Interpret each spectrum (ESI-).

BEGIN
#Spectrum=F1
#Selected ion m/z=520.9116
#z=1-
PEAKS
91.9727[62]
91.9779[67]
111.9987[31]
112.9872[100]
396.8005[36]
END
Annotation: Reads as inorganic or metal-containing ion. Retention time: 18.0 min. Collision energy 27.5.

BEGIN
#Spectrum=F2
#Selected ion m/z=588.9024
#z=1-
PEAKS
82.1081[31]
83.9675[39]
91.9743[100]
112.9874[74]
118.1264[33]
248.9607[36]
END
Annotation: Reads as inorganic or metal-containing ion. A better scan would help confirm this. Retention time: 17.9 min. Collision energy 27.5.

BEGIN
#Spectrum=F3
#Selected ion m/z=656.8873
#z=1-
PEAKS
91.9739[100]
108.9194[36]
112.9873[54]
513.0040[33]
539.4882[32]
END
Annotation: Reads as inorganic or metal-containing ion. Retention time: 17.4 min. Collision energy 27.5.

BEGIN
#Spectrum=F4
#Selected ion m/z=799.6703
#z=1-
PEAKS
70.0419[4]
78.9598[22] (O3P-)
91.9737[9]
103.0539[5]
107.9134[5]
139.8569[5]
168.0442[91] (C4H11NO4P-)
169.0509[5]
386.7926[6]
787.5712[6]
796.4622[6]
799.6700[100] (precursor)
END
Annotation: Likely formula C46H93N2O6P ([M-H]-, ion C46H92N2O6P-). Retention time: 16.8 min. Collision energy 27.5.

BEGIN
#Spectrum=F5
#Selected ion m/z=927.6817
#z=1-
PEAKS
91.9724[11]
91.9783[9]
112.9871[100] (C2H2NaO4-)
139.0387[4] (C5H8NaO3-)
193.8315[5]
234.1112[5] (C11H17NNaO3-)
308.7828[5]
400.7458[5]
584.6520[5]
637.9013[6]
799.6712[16]
END
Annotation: Best ion formula, uncertain: C49H97N2NaO10P-. This ion alone may not settle the call. Retention time: 16.7 min. Collision energy 27.5.

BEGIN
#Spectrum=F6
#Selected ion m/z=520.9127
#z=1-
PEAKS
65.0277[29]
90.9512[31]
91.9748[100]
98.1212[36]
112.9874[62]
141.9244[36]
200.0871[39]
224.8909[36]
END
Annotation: Reads as inorganic or metal-containing ion. Retention time: 17.3 min. Collision energy 27.5.

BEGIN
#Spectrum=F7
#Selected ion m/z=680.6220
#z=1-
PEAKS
58.9702[17]
61.8862[17]
91.9715[33]
91.9774[44]
206.0295[22]
237.2226[29] (C16H29O-)
263.2372[37] (C18H31O-)
335.3307[24] (C23H43O-)
353.3409[24]
378.3744[71] (C25H48NO-)
394.3671[26]
433.9920[21]
453.7390[21]
634.6155[100] (C41H80NO3- loss of CH2O2)
END
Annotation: The ion is C42H82NO5-. A better scan would help confirm this. Retention time: 17.4 min. Collision energy 27.5.

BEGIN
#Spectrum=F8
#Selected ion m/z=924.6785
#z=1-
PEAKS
91.9721[45]
91.9780[50]
112.9870[100] (C2F3O2-)
113.0224[18]
115.8464[21]
624.4401[23]
761.6822[23]
END
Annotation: Probably HexCer 42:1;O2, C48H93NO8, as [M+CF3COO]-. This ion alone may not settle the call. Retention time: 17.0 min. Collision energy 27.5.

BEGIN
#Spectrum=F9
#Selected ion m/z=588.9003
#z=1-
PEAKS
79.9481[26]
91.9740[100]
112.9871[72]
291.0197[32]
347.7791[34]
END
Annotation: Reads as inorganic or metal-containing ion. Retention time: 17.5 min. Collision energy 27.5.

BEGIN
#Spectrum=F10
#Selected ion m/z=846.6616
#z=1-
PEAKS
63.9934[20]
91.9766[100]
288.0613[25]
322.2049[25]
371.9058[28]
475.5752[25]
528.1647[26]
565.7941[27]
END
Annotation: Best ion formula, uncertain: C48H93ClNO8-. This ion alone may not settle the call. Retention time: 17.0 min. Collision energy 27.5.

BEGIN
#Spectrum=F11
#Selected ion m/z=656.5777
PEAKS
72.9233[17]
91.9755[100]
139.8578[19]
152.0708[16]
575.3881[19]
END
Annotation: Reads as inorganic or metal-containing ion. Retention time: 16.8 min. Collision energy 27.5.

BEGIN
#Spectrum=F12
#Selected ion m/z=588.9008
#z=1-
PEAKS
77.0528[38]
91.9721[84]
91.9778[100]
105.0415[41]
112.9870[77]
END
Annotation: Reads as inorganic or metal-containing ion. Retention time: 17.2 min. Collision energy 27.5.

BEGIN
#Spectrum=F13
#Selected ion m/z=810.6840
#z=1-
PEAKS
59.0137[93] (C2H3O2-)
71.0139[57] (C3H3O2-)
84.9979[8]
89.0250[98] (C3H5O3-)
91.9723[15]
91.9781[22]
101.0255[76] (C4H5O3-)
113.0259[37] (C5H5O3-)
119.0290[9]
119.0364[49] (C4H7O4-)
154.8500[8]
237.2229[11] (C16H29O-)
326.3121[8]
355.2668[9] (C24H35O2-)
366.3771[10] (C24H48NO-)
367.3578[17] (C24H47O2-)
392.3899[42] (C26H50NO-)
618.6255[13] (C41H80NO2-)
648.6317[100] (C42H82NO3-)
END
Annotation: Likely formula C48H93NO8 ([M-H]-, ion C48H92NO8-). Retention time: 17.0 min. Collision energy 27.5.

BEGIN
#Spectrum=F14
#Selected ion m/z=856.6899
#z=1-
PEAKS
71.0141[44] (C3H3O2-)
72.0731[4]
85.0302[6] (C4H5O2-)
89.0251[63] (C3H5O3-)
91.9753[16]
101.0256[55] (C4H5O3-)
113.0261[25]
119.0364[39] (C4H7O4-)
143.0363[5] (C6H7O4-)
161.0467[5] (C6H9O5-)
237.2220[5] (C16H29O-)
366.3774[6] (C24H48NO-)
367.3596[6] (C24H47O2-)
392.3914[16] (C26H50NO-)
408.3863[5] (C26H50NO2-)
579.6426[4] (C40H83O-)
618.6182[5] (C41H80NO2-)
648.6298[100] (C42H82NO3-)
648.7382[5]
794.2177[5]
795.2497[4]
810.6783[11]
END
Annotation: Best ion formula, uncertain: C49H94NO10-. This ion alone may not settle the call. Retention time: 17.0 min. Collision energy 27.5.

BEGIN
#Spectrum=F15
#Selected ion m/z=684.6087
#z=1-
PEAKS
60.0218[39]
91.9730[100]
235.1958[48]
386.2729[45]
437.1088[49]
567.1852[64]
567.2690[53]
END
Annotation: The ion is C42H83ClNO3-. This ion alone may not settle the call. Much of the strong signal is not assigned to this ion. Retention time: 18.0 min. Collision energy 27.5.

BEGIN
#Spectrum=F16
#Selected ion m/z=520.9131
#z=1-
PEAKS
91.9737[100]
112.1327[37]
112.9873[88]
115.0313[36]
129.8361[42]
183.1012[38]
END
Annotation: Reads as inorganic or metal-containing ion. A better scan would help confirm this. Retention time: 17.6 min. Collision energy 27.5.

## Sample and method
Instrument: Thermo Q Exactive Orbitrap
Study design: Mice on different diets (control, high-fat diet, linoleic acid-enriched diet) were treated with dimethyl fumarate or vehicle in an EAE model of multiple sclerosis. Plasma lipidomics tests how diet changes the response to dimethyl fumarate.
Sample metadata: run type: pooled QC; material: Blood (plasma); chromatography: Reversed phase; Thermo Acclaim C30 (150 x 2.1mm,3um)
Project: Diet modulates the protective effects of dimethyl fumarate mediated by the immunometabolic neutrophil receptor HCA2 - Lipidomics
